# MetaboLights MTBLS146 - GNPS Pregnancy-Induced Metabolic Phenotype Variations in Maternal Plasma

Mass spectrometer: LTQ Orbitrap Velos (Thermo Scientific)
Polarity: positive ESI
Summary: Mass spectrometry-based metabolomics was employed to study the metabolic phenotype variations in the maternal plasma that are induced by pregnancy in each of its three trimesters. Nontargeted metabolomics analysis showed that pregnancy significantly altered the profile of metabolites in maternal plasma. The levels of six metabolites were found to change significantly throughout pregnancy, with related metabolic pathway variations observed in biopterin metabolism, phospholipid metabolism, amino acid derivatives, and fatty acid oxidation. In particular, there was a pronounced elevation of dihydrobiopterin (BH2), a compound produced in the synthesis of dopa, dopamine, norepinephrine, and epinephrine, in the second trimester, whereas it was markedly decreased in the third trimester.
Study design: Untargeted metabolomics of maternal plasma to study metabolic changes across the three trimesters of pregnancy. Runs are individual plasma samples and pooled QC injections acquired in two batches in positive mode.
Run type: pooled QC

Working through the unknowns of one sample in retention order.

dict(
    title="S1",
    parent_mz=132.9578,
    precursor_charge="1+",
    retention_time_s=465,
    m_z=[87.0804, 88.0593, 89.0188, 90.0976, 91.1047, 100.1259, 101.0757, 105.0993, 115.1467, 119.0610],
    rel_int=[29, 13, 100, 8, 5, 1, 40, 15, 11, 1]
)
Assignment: Reads as inorganic or metal-containing ion. This scan alone may not settle the call. Estimated probability 0.67.

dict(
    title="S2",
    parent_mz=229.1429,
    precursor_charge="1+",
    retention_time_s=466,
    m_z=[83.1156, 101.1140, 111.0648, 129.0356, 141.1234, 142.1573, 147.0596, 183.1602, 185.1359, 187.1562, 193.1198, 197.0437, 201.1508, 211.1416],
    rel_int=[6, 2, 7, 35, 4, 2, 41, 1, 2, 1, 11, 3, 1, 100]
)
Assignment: Best ion formula, uncertain: C12H21O4+. This scan alone may not settle the call. Much of the strong signal is not assigned to this ion.

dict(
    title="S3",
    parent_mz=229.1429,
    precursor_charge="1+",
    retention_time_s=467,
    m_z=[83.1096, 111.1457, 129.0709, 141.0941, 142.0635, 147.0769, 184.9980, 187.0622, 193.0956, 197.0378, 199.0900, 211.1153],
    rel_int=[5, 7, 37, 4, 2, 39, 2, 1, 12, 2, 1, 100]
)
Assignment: Best ion formula, uncertain: C12H21O4+. This scan alone may not settle the call. Much of the strong signal is not assigned to this ion.

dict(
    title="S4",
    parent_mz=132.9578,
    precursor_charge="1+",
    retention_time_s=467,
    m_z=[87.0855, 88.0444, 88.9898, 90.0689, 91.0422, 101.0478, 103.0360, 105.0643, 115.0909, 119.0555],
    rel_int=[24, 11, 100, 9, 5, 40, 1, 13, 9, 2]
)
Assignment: Reads as inorganic or metal-containing ion. This scan alone may not settle the call. Estimated probability 0.64.

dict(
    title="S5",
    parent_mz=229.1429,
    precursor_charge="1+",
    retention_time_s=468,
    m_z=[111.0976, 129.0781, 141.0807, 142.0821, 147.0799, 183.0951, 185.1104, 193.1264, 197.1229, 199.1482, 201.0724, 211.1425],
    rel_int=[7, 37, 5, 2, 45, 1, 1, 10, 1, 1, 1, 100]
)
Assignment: Best ion formula, uncertain: C12H21O4+. This scan alone may not settle the call. Much of the strong signal is not assigned to this ion.

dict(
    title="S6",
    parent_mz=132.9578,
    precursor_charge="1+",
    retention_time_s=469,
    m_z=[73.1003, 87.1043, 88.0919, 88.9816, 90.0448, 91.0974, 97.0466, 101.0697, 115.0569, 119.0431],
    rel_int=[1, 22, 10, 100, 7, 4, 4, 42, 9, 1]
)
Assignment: Reads as inorganic or metal-containing ion. This scan alone may not settle the call. Estimated probability 0.73.

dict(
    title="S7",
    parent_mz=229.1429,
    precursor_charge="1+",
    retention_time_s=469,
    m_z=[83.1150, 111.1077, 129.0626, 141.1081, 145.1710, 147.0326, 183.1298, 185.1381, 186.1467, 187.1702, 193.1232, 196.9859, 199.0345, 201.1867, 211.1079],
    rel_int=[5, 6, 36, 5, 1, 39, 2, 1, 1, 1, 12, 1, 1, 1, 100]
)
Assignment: Best ion formula, uncertain: C12H21O4+. This scan alone may not settle the call. Much of the strong signal is not assigned to this ion.

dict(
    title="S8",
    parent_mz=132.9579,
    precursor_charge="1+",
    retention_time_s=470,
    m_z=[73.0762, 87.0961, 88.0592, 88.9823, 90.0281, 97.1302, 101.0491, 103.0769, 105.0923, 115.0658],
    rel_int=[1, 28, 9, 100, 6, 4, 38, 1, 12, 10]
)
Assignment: Reads as inorganic or metal-containing ion. This scan alone may not settle the call. Estimated probability 0.68.

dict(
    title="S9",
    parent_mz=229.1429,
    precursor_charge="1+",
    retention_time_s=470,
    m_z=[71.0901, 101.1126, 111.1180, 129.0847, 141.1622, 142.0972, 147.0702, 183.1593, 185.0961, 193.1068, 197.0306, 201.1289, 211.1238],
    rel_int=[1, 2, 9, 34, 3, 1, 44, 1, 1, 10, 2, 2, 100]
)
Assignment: Best ion formula, uncertain: C12H21O4+. This scan alone may not settle the call. Much of the strong signal is not assigned to this ion.

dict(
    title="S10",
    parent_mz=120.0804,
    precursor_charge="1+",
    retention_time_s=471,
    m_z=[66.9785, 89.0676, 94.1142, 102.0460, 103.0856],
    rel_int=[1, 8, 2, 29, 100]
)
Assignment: Best ion formula, uncertain: C8H10N+. This scan alone may not settle the call. Much of the strong signal is not assigned to this ion.

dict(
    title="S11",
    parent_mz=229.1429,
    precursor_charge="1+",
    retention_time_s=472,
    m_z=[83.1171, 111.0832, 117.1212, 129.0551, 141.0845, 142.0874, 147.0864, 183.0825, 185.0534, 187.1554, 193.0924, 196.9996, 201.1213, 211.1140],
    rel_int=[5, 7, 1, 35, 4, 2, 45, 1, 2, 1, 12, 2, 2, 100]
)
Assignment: Best ion formula, uncertain: C12H21O4+. This scan alone may not settle the call. Much of the strong signal is not assigned to this ion.

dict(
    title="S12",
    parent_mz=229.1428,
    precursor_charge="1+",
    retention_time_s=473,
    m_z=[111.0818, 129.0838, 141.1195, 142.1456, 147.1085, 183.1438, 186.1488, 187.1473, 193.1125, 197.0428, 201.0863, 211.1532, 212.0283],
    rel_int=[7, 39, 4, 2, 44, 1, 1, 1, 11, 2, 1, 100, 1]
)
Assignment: Best ion formula, uncertain: C12H21O4+. This scan alone may not settle the call. Much of the strong signal is not assigned to this ion.

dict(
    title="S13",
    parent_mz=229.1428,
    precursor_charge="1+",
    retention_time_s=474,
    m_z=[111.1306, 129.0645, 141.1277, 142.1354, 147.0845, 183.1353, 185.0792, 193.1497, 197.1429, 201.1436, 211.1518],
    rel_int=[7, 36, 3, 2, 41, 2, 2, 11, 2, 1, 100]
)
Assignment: Best ion formula, uncertain: C12H21O4+. This scan alone may not settle the call. Much of the strong signal is not assigned to this ion.

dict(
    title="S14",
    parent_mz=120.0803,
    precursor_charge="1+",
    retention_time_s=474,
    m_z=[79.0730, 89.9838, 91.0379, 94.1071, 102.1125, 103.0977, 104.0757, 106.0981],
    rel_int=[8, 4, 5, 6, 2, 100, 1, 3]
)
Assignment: Best ion formula, uncertain: C8H10N+. This scan alone may not settle the call. Much of the strong signal is not assigned to this ion.

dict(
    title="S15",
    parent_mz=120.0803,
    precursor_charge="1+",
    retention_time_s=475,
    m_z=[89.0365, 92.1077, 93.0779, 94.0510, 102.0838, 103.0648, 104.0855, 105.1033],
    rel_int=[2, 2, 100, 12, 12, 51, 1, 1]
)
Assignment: Best ion formula, uncertain: C8H10N+. This scan alone may not settle the call. Much of the strong signal is not assigned to this ion.

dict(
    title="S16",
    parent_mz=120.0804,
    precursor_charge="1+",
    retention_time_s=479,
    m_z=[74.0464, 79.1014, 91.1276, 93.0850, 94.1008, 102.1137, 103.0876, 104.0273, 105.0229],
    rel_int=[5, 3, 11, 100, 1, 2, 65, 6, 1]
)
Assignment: Best ion formula, uncertain: C8H10N+. This scan alone may not settle the call. Much of the strong signal is not assigned to this ion.

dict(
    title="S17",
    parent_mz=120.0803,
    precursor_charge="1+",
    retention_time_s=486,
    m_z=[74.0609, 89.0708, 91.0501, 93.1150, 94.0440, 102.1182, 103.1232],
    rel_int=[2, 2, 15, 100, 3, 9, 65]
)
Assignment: Best ion formula, uncertain: C8H10N+. This scan alone may not settle the call. Much of the strong signal is not assigned to this ion.

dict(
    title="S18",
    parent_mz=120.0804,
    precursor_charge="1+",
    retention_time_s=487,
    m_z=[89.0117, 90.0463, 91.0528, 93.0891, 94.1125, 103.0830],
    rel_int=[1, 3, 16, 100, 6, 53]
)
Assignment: Composition C8H10N+; not identified further. This scan alone may not settle the call. Much of the strong signal is not assigned to this ion.

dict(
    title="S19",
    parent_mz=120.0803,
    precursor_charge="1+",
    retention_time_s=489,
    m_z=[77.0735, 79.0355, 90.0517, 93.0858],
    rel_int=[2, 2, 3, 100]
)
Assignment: Best ion formula, uncertain: C8H10N+. This scan alone may not settle the call. Much of the strong signal is not assigned to this ion.

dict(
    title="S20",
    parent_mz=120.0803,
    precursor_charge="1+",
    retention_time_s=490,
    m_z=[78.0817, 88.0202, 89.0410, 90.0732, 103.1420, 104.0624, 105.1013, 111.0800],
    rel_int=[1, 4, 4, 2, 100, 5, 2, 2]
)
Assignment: Best ion formula, uncertain: C8H10N+. This scan alone may not settle the call. Much of the strong signal is not assigned to this ion.

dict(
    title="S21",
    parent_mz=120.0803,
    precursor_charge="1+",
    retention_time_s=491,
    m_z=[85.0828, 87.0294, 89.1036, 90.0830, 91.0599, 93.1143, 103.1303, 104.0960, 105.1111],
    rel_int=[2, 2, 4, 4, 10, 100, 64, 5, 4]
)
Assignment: Best ion formula, uncertain: C8H10N+. This scan alone may not settle the call. Much of the strong signal is not assigned to this ion.

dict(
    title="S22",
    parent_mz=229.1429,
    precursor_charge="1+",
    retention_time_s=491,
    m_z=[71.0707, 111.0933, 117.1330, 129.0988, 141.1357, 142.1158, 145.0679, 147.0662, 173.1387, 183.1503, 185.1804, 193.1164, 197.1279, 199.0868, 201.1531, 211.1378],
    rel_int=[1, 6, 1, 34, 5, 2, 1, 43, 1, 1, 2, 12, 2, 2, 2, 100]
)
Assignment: Best ion formula, uncertain: C12H21O4+. This scan alone may not settle the call. Much of the strong signal is not assigned to this ion.

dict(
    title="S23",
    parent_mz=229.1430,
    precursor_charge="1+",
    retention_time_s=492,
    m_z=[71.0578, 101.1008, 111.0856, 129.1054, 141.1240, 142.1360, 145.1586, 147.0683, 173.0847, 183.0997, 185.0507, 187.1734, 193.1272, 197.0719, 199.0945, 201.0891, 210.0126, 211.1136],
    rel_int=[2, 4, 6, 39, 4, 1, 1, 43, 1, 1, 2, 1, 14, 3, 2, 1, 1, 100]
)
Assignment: Composition C12H21O4+; not identified further. This scan alone may not settle the call. Much of the strong signal is not assigned to this ion.

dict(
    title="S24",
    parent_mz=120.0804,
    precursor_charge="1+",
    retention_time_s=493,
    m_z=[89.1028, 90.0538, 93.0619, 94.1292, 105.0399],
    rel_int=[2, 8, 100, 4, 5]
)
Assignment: Best ion formula, uncertain: C8H10N+. This scan alone may not settle the call. Much of the strong signal is not assigned to this ion.

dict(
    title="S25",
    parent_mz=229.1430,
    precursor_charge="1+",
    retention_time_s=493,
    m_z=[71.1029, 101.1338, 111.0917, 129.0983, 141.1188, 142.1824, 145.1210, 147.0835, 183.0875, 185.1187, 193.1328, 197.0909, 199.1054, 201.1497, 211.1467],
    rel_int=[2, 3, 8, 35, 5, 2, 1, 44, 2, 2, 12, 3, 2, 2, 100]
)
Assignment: Best ion formula, uncertain: C12H21O4+. This scan alone may not settle the call. Much of the strong signal is not assigned to this ion.
